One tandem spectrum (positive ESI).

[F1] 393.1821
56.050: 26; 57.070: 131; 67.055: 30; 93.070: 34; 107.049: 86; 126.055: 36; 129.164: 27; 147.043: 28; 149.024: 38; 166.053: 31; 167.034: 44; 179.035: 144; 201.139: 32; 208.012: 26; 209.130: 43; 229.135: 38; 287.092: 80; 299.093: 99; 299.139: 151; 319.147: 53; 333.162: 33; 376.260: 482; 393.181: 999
Ion formula probably C23H25N2O4+. This scan alone may not settle the call. RT = 6.6 min

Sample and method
Organism or sample type: Mus musculus
MS platform: Q Exactive
Study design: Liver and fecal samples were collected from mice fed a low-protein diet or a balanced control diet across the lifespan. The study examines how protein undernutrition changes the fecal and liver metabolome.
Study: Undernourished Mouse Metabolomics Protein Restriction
